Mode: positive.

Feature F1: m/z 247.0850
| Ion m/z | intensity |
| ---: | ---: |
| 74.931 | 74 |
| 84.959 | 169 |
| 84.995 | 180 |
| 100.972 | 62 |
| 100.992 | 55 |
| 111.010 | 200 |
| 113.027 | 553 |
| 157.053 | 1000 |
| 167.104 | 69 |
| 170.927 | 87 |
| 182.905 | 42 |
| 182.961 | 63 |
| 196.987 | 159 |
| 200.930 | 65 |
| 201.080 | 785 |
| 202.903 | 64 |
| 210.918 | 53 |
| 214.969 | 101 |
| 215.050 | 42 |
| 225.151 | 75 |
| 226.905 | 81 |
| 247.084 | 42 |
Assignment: Probably not a sample metabolite as such: calcium adduct ion, CaC9H19O5+. (p = 0.79). Retention time: 9.9 min.

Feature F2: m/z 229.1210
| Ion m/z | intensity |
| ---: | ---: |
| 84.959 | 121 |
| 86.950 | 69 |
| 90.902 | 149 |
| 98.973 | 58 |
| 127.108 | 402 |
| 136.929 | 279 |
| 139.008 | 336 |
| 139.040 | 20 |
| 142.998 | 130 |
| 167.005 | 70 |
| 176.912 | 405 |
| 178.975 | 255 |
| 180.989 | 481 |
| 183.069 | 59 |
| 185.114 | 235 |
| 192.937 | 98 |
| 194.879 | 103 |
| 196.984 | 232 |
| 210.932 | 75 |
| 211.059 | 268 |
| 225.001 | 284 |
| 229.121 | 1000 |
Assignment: Ion formula probably C15H17O2+. This scan alone may not settle the call. Some main peaks are unassigned, so the spectrum may be mixed. Retention time: 9.9 min.

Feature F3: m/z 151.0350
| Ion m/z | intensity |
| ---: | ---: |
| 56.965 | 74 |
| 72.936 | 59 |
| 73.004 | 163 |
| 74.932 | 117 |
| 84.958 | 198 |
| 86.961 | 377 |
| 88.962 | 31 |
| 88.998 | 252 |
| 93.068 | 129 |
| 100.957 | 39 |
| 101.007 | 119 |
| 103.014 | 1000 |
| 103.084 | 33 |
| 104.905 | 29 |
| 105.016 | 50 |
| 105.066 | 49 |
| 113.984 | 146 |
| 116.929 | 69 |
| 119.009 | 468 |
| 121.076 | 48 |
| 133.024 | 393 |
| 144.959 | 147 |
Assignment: Losses from the precursor: H2O to 133.024, CH4O to 119.009. Retention time: 10.2 min.

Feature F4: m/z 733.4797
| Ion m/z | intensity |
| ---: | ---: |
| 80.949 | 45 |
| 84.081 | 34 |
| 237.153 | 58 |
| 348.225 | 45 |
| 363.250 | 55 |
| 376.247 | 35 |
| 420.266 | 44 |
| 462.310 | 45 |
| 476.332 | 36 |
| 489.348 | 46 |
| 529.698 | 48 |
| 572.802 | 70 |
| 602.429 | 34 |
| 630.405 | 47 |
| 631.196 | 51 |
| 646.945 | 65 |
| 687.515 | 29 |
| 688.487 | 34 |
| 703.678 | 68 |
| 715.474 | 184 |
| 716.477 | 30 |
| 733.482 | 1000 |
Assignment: Unassigned. Retention time: 10.3 min.

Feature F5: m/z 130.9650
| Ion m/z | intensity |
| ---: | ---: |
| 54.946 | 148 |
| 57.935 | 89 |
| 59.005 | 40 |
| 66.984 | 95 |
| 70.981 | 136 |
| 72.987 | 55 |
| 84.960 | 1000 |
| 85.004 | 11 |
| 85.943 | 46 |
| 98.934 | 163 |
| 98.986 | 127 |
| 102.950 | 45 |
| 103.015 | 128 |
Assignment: Likely inorganic or metal-containing ion. (p = 0.80). Retention time: 10.6 min.

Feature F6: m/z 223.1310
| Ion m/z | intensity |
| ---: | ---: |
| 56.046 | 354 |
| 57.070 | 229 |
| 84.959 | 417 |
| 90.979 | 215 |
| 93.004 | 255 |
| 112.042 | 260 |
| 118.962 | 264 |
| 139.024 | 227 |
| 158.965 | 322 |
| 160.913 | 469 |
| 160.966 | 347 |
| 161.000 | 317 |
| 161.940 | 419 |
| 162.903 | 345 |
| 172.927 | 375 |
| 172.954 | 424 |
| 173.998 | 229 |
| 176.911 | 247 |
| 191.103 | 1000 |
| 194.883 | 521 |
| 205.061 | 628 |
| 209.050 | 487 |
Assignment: Losses from the precursor: CH4O to 191.103. Retention time: 10.6 min.

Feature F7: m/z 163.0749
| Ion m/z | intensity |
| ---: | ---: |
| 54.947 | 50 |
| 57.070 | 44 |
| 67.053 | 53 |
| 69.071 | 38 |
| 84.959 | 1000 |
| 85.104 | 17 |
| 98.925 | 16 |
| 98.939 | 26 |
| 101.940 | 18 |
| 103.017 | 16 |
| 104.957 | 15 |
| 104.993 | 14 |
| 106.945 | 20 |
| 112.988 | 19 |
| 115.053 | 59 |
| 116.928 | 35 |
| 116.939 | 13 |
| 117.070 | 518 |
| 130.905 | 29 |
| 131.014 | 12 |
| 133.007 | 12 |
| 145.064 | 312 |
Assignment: C10H11O2+; most likely C10H10O2 as [M+H]+. No structure assigned. Some main peaks are unassigned, so the spectrum may be mixed. Retention time: 10.7 min.

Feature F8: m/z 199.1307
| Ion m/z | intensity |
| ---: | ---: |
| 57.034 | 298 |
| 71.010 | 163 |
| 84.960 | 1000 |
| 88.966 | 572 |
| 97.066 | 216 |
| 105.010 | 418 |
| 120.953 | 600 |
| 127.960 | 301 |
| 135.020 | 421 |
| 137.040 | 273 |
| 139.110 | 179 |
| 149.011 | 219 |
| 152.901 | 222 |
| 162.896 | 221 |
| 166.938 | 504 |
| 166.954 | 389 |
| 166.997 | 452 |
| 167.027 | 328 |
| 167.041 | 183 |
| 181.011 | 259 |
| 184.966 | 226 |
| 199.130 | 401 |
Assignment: Losses from the precursor: C2H4O2 to 139.110. Retention time: 10.7 min.

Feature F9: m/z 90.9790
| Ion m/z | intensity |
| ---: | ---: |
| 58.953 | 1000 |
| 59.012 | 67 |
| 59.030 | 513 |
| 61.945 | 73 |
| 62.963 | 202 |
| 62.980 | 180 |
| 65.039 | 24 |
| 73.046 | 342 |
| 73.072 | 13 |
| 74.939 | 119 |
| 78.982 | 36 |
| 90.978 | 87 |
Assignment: Likely inorganic or metal-containing ion. (p = 0.80). Retention time: 10.8 min.

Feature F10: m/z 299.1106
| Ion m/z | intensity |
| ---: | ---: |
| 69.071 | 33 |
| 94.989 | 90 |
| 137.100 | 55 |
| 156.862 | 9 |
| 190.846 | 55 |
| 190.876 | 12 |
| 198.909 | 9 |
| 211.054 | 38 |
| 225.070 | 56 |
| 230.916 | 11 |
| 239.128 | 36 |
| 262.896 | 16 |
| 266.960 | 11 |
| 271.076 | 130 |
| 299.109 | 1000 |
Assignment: Tentatively Triethyl citrate, CCOC(=O)CC(O)(CC(=O)OCC)C(=O)OCC or a related isomer (C12H20O7, [M+Na]+). (p = 0.60). Retention time: 11.1 min.
Assigned peaks: 69.071 C5H9+ | 271.076 C10H16NaO7+ (C2H4 lost) | 299.109 C12H20NaO7+ precursor
Candidates for C12H20O7 [M+Na]+, with the chance of each: Triethyl citrate, CCOC(=O)CC(O)(CC(=O)OCC)C(=O)OCC 0.47 | other 0.53

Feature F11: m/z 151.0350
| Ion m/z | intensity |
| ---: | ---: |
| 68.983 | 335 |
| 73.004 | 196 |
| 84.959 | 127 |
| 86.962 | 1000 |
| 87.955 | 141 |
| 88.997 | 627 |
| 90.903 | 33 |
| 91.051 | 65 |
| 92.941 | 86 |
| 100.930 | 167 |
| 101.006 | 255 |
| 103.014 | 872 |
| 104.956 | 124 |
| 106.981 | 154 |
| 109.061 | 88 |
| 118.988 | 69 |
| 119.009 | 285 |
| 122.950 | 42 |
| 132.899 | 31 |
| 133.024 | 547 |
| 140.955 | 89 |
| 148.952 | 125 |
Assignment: Losses from the precursor: H2O to 133.024, CH4O to 119.009. Retention time: 11.2 min.

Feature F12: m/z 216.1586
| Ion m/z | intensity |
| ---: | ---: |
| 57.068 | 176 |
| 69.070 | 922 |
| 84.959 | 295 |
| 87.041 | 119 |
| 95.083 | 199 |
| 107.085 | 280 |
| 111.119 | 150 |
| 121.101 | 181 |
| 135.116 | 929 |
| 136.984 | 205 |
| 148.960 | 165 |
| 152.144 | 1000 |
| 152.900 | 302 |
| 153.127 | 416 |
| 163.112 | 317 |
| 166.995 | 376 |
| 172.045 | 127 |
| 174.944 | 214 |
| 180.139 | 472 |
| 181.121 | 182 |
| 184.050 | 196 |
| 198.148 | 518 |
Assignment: Ion formula probably C11H22NO3+. (p = 0.86). Retention time: 11.3 min.
Assigned peaks: 69.070 C5H9+ | 107.085 C8H11+ | 121.101 C9H13+ (C2H9NO3 lost) | 135.116 C10H15+ (CH7NO3 lost) | 152.144 C10H18N+ (CH2O2 + H2O lost) | 153.127 C10H17O+ (CH5NO2 lost) | 163.112 C11H15O+ (2 H2O + NH3 lost) | 180.139 C11H18NO+ (2 H2O lost) | 181.121 C11H17O2+ (H2O + NH3 lost) | 198.148 C11H20NO2+ (H2O lost)

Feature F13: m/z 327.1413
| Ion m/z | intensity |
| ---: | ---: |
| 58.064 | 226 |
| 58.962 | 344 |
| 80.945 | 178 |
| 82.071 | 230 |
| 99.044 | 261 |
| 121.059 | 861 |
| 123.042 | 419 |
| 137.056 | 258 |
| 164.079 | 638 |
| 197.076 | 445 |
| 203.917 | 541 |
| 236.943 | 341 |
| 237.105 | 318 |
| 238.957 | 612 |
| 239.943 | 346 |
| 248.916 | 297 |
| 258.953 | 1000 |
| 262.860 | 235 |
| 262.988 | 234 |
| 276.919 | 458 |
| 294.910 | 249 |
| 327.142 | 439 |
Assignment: Ion formula probably C14H24NaO7+. This spectrum alone may not be enough to confirm it. Some main peaks are unassigned, so the spectrum may be mixed. Retention time: 11.3 min.

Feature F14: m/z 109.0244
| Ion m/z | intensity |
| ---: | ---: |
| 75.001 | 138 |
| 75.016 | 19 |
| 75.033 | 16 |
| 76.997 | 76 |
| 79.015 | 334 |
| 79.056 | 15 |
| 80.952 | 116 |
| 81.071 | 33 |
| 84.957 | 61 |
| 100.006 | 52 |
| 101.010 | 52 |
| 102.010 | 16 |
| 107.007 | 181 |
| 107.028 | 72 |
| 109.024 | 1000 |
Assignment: Losses from the precursor: CH4O to 76.997. Retention time: 11.3 min.

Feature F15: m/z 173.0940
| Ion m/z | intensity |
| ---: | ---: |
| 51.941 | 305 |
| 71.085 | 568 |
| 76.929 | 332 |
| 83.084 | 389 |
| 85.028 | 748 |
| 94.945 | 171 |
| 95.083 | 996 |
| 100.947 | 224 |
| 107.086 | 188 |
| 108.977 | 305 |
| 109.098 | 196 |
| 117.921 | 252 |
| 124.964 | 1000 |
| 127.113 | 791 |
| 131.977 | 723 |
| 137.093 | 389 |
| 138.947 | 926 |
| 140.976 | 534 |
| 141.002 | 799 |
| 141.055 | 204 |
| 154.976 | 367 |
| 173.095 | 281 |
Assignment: No confident match or formula. Retention time: 11.4 min.

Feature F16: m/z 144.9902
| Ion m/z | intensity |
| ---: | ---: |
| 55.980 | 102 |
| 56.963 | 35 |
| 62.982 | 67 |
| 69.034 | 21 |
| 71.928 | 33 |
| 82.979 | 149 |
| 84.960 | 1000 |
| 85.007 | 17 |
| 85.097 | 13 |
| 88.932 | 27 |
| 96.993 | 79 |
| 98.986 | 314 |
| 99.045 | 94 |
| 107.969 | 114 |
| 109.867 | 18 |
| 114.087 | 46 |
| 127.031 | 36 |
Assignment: Likely inorganic or metal-containing ion. (p = 0.80). Retention time: 11.5 min.

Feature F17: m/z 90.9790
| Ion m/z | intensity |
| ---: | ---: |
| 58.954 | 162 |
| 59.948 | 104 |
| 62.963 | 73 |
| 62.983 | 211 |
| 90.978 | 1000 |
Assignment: Likely inorganic or metal-containing ion. This scan alone may not settle the call. (p = 0.77). Retention time: 11.5 min.

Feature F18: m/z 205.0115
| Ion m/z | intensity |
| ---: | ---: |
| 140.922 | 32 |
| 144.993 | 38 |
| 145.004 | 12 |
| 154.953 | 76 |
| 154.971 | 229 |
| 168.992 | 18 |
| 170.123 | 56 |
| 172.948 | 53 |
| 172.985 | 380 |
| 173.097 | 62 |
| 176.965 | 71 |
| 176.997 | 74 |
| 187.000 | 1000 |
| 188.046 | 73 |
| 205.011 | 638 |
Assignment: Ion formula probably C3H10O8P+. Another ion of the same compound would help confirm this. (p = 0.72). Retention time: 11.5 min.
Assigned peaks: 172.985 C2H6O7P+ (CH4O lost) | 187.000 C3H8O7P+ (H2O lost) | 205.011 C3H10O8P+ precursor

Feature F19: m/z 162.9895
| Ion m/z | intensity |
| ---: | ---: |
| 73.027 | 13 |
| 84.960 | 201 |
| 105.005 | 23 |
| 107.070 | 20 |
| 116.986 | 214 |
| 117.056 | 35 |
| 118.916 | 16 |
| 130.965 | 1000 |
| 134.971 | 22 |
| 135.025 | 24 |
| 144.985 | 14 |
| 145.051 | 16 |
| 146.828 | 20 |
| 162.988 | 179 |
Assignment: Likely inorganic or metal-containing ion. (p = 0.80). Retention time: 11.5 min.

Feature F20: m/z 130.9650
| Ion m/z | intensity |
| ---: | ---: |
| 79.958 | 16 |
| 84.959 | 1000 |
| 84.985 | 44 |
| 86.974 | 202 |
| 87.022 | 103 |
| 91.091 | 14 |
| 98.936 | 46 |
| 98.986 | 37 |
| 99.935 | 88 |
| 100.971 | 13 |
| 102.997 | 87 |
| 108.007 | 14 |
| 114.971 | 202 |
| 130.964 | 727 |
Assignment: Losses from the precursor: CO2 to 86.974, CH2O2 to 84.959. Retention time: 11.6 min.

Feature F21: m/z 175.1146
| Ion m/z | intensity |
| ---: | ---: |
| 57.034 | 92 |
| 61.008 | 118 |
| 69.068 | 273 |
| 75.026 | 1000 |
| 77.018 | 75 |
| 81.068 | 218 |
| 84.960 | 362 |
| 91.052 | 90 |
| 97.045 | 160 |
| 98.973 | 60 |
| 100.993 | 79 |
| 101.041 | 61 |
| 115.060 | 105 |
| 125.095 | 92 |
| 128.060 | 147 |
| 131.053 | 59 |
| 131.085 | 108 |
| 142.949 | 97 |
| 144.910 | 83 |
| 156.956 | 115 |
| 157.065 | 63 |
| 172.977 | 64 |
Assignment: Not annotated. Retention time: 11.7 min.

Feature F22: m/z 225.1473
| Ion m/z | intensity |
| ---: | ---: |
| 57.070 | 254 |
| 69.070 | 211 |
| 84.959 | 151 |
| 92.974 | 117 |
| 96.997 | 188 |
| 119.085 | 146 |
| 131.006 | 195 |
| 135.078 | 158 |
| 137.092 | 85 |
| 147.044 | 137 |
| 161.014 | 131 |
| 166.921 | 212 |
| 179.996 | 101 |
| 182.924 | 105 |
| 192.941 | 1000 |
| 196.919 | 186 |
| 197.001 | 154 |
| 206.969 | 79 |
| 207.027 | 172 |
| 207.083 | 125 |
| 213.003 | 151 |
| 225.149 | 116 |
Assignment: No confident match or formula. Retention time: 11.7 min.

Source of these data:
Mass spectrometer: 6545 Q-TOF LC/MS
Run type: blank
Title: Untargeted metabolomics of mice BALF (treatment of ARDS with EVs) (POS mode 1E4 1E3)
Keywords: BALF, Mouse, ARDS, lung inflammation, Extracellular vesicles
